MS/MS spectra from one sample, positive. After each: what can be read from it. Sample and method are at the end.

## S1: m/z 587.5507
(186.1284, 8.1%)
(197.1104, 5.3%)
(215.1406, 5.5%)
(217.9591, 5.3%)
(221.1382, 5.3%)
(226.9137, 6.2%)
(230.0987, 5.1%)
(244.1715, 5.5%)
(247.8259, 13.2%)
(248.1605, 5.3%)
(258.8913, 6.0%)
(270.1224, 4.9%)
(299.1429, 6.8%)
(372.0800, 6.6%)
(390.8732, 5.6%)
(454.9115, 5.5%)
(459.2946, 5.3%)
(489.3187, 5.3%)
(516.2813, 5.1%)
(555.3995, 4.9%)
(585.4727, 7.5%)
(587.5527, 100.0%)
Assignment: Tentative composition C36H72N2NaO2+. This ion alone may not settle the call. Elutes at 8.8 min.

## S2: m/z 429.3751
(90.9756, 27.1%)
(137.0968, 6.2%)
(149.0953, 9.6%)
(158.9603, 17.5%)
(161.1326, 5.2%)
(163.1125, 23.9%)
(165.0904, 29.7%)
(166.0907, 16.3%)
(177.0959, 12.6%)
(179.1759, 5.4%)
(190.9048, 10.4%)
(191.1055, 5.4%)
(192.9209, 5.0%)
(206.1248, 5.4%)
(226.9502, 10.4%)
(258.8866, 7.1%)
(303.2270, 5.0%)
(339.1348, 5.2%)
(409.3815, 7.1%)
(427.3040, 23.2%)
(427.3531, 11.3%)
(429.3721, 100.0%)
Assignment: Composition C29H49O2+; not identified further. This scan alone may not settle the call. Elutes at 9.1 min.

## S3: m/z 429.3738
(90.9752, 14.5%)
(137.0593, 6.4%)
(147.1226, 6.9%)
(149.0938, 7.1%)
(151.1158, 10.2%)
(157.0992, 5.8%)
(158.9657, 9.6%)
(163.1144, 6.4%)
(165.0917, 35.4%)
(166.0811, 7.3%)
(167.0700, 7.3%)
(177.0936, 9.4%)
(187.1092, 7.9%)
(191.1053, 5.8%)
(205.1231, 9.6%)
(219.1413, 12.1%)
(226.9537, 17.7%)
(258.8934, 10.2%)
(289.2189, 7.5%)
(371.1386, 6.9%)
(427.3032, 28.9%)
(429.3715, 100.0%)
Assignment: Tentative composition C29H49O2+. Elutes at 9.1 min.

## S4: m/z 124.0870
(83.0617, 1.7%) "C4H7N2+ (C2H3N lost)"
(84.0555, 1.3%) "C3H6N3+ (C3H4 lost)"
(101.9458, 0.6%)
(115.9661, 0.6%)
(116.9655, 0.9%)
(124.0870, 100.0%) "C6H10N3+ precursor"
Assignment: Tentative composition C6H10N3+. This scan alone may not settle the call. Estimated probability 0.77. Elutes at 8.7 min.

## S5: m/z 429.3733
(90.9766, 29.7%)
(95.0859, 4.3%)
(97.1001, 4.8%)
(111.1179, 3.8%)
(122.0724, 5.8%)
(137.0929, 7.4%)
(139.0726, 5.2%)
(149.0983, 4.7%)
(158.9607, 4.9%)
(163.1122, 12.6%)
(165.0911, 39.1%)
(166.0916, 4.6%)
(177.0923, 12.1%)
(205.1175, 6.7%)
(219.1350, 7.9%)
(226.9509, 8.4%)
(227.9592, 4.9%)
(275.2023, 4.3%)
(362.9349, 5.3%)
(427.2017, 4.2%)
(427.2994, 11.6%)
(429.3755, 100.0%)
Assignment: Composition C29H49O2+; not identified further. Elutes at 9.0 min.

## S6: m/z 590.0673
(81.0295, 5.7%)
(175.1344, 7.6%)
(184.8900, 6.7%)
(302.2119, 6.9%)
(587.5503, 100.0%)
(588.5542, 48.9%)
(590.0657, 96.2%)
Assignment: Likely inorganic or metal-containing ion. This scan alone may not settle the call. Estimated probability 0.78. Elutes at 8.8 min.

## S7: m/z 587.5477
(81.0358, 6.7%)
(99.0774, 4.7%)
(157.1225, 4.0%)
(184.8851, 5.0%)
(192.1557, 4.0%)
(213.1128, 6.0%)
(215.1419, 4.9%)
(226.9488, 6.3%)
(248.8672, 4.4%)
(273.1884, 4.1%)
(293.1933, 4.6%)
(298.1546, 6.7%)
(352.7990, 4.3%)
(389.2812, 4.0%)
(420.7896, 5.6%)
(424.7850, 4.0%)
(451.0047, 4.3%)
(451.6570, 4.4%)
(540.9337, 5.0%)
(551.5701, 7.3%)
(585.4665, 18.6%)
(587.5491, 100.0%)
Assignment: Tentative composition C36H72N2NaO2+. This ion alone may not settle the call. Elutes at 8.8 min.

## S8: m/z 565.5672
(158.9667, 4.4%)
(281.2946, 22.3%) "C18H37N2+"
(282.2796, 98.3%) "C18H36NO+"
(283.2816, 17.4%)
(299.3077, 21.9%) "C18H39N2O+"
(309.3270, 17.6%) "C20H41N2+"
(310.3102, 100.0%) "C20H40NO+"
(311.3149, 22.6%)
(312.3179, 5.4%)
(327.3366, 22.9%) "C20H43N2O+"
(328.3396, 6.2%)
(565.5659, 83.9%) "C36H73N2O2+ precursor"
Assignment: [M+H]+ of C36H72N2O2; probably N-[2-(hexadecanoylamino)ethyl]octadecanamide, CCCCCCCCCCCCCCCCCC(=O)NCCNC(=O)CCCCCCCCCCCCCCC or a near isomer. Estimated probability 0.72. Elutes at 8.9 min.
Candidates for C36H72N2O2 [M+H]+, with the chance of each: N-[2-(hexadecanoylamino)ethyl]octadecanamide, CCCCCCCCCCCCCCCCCC(=O)NCCNC(=O)CCCCCCCCCCCCCCC 72%; something else 28%

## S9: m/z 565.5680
(117.0898, 12.5%)
(184.8893, 9.3%)
(190.9050, 9.7%)
(226.9438, 8.0%)
(281.2926, 9.3%)
(282.2799, 71.4%) "C18H36NO+"
(283.2588, 11.9%)
(283.2903, 9.7%)
(284.8237, 10.0%)
(299.3076, 13.6%) "C18H39N2O+"
(309.3321, 9.1%)
(310.3102, 100.0%) "C20H40NO+"
(311.3149, 24.2%)
(312.3198, 11.5%)
(327.3365, 22.3%) "C20H43N2O+"
(353.9165, 8.4%)
(381.8408, 7.4%)
(462.9891, 7.1%)
(562.3028, 6.7%)
(563.0032, 6.7%)
(563.3817, 21.0%)
(565.5689, 54.1%) "C36H73N2O2+ precursor"
Assignment: Tentative composition C36H73N2O2+. Estimated probability 0.59. Elutes at 8.8 min.
Candidates for C36H72N2O2 [M+H]+, with the chance of each: N-[2-(hexadecanoylamino)ethyl]octadecanamide, CCCCCCCCCCCCCCCCCC(=O)NCCNC(=O)CCCCCCCCCCCCCCC 23%; N-[4-(hexadecanoylamino)butyl]hexadecanamide, CCCCCCCCCCCCCCCC(=O)NCCCCNC(=O)CCCCCCCCCCCCCCC 12%; something else 65%

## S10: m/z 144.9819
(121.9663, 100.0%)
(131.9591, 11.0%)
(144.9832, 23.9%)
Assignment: Likely inorganic or metal-containing ion. Estimated probability 0.80. Elutes at 8.5 min.

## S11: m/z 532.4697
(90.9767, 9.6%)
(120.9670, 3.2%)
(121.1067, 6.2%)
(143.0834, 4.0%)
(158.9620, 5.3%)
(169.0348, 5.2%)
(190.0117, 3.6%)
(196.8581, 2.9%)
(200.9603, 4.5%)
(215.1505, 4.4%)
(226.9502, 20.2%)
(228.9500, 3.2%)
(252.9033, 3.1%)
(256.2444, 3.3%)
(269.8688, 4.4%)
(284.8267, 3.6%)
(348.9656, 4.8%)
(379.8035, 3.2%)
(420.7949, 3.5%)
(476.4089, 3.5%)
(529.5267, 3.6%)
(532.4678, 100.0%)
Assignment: Composition C32H63NNaO3+; not identified further. This ion alone may not settle the call. Elutes at 9.2 min.

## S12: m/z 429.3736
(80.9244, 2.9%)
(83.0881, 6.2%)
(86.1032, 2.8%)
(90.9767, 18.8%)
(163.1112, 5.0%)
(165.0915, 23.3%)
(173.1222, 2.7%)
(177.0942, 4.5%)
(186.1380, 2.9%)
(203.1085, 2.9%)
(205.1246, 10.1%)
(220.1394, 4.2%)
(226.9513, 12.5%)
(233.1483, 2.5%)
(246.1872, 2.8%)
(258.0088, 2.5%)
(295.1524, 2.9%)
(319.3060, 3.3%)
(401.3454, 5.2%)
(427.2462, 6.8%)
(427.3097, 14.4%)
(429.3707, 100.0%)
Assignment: Tentative composition C29H49O2+. Elutes at 9.0 min.

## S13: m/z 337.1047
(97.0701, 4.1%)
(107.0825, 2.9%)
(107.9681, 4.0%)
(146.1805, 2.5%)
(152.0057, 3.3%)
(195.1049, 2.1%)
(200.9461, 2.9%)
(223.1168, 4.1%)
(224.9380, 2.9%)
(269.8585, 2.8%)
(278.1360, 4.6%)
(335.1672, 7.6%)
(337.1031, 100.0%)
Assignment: Tentative composition C18H18NaO5+. This scan alone may not settle the call. Elutes at 9.0 min.

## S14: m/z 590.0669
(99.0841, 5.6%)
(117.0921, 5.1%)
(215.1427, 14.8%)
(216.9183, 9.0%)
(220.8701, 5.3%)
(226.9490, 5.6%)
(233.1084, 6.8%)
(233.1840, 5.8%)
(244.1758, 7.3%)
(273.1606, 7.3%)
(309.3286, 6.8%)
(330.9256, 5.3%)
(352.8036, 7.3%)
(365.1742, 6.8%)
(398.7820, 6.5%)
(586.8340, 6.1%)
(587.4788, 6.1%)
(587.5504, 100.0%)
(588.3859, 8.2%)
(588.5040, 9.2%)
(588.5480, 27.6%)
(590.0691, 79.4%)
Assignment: Likely inorganic or metal-containing ion. This scan alone may not settle the call. Estimated probability 0.77. Elutes at 8.8 min.

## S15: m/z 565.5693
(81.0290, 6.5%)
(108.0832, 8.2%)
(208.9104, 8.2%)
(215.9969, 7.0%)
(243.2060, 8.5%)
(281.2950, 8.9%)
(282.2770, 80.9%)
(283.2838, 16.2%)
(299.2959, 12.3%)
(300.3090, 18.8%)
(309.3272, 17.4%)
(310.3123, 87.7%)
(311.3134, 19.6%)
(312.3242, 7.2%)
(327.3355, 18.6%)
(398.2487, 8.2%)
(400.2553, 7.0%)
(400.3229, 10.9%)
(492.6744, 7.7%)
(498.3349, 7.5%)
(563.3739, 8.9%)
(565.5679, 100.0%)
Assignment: Composition C36H73N2O2+; not identified further. This scan alone may not settle the call. Elutes at 8.8 min.

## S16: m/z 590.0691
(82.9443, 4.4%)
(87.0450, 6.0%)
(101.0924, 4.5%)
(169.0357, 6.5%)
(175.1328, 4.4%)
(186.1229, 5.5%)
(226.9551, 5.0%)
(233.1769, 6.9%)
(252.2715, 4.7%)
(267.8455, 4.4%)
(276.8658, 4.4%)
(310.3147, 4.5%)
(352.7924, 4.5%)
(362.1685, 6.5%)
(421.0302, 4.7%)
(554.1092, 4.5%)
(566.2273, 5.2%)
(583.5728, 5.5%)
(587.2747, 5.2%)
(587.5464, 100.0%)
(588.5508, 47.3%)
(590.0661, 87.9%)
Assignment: Likely inorganic or metal-containing ion. This scan alone may not settle the call. Estimated probability 0.78. Elutes at 8.8 min.

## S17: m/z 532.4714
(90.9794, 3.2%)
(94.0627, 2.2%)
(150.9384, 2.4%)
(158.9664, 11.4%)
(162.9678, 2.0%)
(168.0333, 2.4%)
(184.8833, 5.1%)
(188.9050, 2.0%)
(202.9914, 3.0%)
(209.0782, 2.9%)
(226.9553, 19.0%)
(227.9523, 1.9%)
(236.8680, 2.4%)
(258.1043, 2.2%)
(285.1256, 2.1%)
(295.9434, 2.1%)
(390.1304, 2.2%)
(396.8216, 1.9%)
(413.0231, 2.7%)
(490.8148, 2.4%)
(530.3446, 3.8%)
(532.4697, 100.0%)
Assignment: Composition C32H63NNaO3+; not identified further. This ion alone may not settle the call. Elutes at 9.2 min.

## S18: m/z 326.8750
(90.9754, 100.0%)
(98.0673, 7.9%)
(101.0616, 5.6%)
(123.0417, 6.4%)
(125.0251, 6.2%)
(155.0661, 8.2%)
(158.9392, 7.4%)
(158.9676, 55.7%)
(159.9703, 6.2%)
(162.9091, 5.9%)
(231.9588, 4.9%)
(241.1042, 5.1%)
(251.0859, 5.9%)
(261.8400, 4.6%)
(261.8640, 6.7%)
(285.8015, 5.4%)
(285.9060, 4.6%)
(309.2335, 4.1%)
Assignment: Probably not a sample metabolite as such: salt cluster ion, C2H4O4Cl2F3Na3K+. This scan alone may not settle the call. Estimated probability 0.92. Elutes at 9.1 min.

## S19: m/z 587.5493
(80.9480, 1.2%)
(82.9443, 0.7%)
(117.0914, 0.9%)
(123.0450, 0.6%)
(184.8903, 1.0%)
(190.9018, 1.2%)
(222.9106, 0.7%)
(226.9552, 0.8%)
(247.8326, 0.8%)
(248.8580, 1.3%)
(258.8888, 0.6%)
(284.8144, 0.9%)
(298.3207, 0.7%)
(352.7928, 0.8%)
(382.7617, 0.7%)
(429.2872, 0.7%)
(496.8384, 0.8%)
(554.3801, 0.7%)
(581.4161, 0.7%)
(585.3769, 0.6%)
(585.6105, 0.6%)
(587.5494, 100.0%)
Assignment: Tentative composition C36H72N2NaO2+. This ion alone may not settle the call. Elutes at 8.9 min.

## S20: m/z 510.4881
(236.2362, 41.0%) "C16H30N+"
(237.2441, 7.2%)
(252.2676, 8.5%) "C17H34N+"
(254.2481, 6.3%) "C16H32NO+"
(264.2683, 75.7%) "C18H34N+"
(265.2729, 19.8%)
(282.2763, 13.8%)
(462.4706, 4.2%) "C31H60NO+ (CH4O2 lost)"
(474.4632, 13.0%)
(475.4703, 6.9%)
(492.4760, 100.0%) "C32H62NO2+ (H2O lost)"
(493.4832, 34.0%)
Assignment: Tentatively the lipid Cer 32:1;O2 (C32H63NO3, [M+H]+). Estimated probability 0.57. Elutes at 9.2 min.

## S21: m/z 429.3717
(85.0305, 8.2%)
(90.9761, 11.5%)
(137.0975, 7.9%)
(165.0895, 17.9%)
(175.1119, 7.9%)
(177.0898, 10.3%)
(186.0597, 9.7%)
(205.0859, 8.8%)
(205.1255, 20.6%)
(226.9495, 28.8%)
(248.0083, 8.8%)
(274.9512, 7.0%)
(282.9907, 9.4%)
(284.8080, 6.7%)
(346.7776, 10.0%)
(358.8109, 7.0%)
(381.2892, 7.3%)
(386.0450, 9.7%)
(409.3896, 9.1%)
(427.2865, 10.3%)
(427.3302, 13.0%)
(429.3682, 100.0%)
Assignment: Fragments with one fitting formula: 137.0975 C9H13O+. Elutes at 8.9 min.

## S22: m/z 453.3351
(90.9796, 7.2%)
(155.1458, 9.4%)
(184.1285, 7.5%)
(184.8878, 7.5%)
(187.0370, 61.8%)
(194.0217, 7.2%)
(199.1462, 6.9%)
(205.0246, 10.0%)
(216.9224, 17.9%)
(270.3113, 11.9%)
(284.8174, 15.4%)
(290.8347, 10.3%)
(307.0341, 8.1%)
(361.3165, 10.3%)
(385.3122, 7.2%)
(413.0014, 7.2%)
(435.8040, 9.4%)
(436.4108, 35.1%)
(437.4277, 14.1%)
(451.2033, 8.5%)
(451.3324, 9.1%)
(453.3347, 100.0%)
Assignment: Tentative composition C30H45O3+. This scan alone may not settle the call. Some main peaks are unassigned, so the spectrum may be mixed. Elutes at 9.1 min.

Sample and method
Species: Homo sapiens
MS platform: impact
Study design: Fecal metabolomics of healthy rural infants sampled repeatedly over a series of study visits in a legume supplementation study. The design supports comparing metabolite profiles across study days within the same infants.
Run details: method: C18 reverse phase, ESI positive, Maxis Impact HD; extract: ethanol-water (9:1); material: feces; clinical group: healthy; time: day 18
Data set: Malawi Legume Study
Repository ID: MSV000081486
